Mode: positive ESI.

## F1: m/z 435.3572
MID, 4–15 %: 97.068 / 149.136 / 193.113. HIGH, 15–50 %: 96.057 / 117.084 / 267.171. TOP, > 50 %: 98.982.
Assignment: Ion formula probably C24H52O4P+. Some main peaks are unassigned, so the spectrum may be mixed. tR 9.1 min.

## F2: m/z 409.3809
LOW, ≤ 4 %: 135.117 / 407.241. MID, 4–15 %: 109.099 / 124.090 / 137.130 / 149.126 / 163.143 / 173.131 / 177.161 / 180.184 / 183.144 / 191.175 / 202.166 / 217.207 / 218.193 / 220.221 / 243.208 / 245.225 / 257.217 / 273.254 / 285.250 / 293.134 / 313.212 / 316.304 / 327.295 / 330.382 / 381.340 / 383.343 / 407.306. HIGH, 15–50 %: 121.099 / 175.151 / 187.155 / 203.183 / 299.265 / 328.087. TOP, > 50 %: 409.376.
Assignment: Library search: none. No formula scored well. Low-mass fragments fit 163.143 C7H19N2O2+, 135.117 C10H15+. tR 9.2 min.

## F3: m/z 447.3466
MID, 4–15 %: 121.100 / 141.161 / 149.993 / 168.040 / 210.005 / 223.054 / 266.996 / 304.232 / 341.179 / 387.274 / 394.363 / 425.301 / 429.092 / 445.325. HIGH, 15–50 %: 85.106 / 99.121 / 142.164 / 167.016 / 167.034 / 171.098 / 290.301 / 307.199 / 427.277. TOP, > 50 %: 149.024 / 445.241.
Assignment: C28H47O4+; most likely C28H46O4 as [M+H]+. No structure assigned. Some main peaks are unassigned, so the spectrum may be mixed. tR 9.3 min.

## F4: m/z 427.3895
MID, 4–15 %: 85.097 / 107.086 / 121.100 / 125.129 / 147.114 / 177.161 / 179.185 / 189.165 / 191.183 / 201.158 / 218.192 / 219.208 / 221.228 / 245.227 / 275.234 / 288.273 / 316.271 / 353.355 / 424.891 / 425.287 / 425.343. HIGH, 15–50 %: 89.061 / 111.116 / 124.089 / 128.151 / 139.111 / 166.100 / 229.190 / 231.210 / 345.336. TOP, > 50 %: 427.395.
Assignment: The ion is C30H51O+. A better scan would help confirm this. tR 9.3 min.

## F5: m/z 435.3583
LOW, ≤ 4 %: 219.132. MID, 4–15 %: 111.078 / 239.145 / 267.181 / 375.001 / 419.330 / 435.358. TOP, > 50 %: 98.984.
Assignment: Assigned ions: 419.330 C23H48O4P+, 98.984 H4O4P+. Likely Tris(2-ethylhexyl)phosphate, CCCCC(CC)COP(=O)(OCC(CC)CCCC)OCC(CC)CCCC or a close isomer (C24H51O4P, [M+H]+). tR 9.3 min.
Chance of each structure for C24H51O4P [M+H]+: Tris(2-ethylhexyl)phosphate, CCCCC(CC)COP(=O)(OCC(CC)CCCC)OCC(CC)CCCC, p=21%; other, p=79%

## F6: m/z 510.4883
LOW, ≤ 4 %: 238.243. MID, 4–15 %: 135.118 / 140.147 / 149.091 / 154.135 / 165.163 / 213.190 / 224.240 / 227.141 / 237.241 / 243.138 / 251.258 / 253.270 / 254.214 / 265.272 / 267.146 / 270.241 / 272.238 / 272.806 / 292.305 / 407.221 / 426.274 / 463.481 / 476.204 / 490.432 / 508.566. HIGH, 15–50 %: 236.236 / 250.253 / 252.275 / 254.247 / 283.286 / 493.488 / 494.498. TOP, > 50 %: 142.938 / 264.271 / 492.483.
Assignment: The ion is C32H64NO3+. A better scan would help confirm this. tR 9.4 min.

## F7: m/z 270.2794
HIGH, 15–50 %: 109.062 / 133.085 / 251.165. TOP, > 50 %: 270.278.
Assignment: Ion formula probably C17H36NO+. A better scan would help confirm this. tR 9.4 min.

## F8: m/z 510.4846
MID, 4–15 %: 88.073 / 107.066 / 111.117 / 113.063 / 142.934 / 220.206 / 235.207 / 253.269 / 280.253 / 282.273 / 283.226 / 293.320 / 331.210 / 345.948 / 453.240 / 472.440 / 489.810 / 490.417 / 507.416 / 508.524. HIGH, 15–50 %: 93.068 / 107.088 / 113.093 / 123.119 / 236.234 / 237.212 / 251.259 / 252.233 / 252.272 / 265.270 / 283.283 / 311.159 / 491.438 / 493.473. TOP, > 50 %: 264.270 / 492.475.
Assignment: Main product ions: 492.475 C32H62NO2+, 264.270 C18H34N+, 252.233 C16H30NO+. C32H64NO3+; most likely C32H63NO3 as [M+H]+. No structure assigned. Some main peaks are unassigned, so the spectrum may be mixed. tR 9.4 min.

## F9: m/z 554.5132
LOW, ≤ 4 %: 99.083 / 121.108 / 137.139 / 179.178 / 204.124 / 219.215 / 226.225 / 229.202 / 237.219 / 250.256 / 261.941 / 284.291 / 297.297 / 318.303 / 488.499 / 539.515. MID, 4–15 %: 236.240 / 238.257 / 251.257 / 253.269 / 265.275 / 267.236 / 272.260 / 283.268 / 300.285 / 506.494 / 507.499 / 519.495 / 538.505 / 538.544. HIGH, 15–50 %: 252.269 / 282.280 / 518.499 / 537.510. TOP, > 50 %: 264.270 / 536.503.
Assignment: Peaks explained: 536.503 C34H66NO3+, 506.494 C33H64NO2+, 282.280 C18H36NO+, 272.260 C16H34NO2+, 264.270 C18H34N+, 252.269 C17H34N+. C34H68NO4+; most likely C34H67NO4 as [M+H]+. No structure assigned. tR 9.6 min.

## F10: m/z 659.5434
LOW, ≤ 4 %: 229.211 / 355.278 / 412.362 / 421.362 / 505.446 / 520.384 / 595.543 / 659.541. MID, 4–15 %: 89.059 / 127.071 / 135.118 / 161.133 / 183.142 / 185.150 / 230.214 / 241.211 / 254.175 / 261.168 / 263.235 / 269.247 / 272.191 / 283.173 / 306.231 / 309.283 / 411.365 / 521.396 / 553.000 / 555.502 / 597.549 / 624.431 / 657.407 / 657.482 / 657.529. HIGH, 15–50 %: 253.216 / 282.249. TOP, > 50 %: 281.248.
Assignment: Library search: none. No formula scored well. Low-mass fragments fit 161.133 C12H17+, 135.118 C10H15+, 89.059 C4H9O2+. tR 9.7 min.

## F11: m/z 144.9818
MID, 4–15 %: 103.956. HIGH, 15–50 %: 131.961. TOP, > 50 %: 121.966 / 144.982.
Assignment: Reads as inorganic or metal-containing ion. tR 9.7 min.

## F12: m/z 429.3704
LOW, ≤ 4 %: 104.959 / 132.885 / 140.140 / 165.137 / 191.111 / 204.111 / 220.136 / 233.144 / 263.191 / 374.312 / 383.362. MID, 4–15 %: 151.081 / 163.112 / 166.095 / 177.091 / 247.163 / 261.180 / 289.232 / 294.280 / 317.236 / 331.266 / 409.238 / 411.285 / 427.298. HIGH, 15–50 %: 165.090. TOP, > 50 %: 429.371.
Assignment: The ion is C29H49O2+. A better scan would help confirm this. tR 9.7 min.

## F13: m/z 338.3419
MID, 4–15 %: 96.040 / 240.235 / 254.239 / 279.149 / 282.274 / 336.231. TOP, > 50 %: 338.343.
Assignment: The ion is C22H44NO+. A better scan would help confirm this. tR 9.8 min.

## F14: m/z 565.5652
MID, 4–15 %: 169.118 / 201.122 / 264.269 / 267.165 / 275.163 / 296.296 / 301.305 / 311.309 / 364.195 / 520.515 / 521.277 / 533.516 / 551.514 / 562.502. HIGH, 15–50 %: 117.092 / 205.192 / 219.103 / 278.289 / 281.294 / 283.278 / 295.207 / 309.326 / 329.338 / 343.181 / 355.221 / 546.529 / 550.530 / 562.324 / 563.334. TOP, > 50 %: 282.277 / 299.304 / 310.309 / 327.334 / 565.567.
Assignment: The ion is C36H73N2O2+. A better scan would help confirm this. tR 9.8 min.

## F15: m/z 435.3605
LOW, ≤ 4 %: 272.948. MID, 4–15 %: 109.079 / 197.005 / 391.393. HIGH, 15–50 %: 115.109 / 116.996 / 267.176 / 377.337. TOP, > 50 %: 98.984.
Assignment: C24H52O4P+; most likely C24H51O4P as [M+H]+. No structure assigned. A better scan would help confirm this. tR 9.8 min.
Chance of each structure for C24H51O4P [M+H]+: Tris(2-ethylhexyl)phosphate, CCCCC(CC)COP(=O)(OCC(CC)CCCC)OCC(CC)CCCC, p=43%; didodecyl hydrogen phosphate, CCCCCCCCCCCCOP(=O)(O)OCCCCCCCCCCCC, p=4%; trioctyl phosphate, CCCCCCCCOP(=O)(OCCCCCCCC)OCCCCCCCC, p=3%; other, p=50%

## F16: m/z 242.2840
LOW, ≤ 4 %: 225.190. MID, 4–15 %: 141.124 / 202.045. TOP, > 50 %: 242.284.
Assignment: The ion is C16H36N+. tR 9.9 min.

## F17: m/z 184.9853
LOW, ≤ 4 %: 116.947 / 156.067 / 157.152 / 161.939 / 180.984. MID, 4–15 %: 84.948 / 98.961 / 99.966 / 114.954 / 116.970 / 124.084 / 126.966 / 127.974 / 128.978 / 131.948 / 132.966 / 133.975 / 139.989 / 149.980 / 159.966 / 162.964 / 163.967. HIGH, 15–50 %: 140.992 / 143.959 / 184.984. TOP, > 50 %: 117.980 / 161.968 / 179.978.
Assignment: Reads as inorganic or metal-containing ion. tR 10.0 min.

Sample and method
Species: Homo sapiens
Acquired on: maXis
Preparation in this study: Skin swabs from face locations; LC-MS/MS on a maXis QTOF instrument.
Material: facial skin swab
Treatment: Colgate facial cleanser
Time: day 14, 0 hours after use
Title: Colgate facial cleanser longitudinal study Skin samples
Keywords: Facial cleanser, skin, temporal
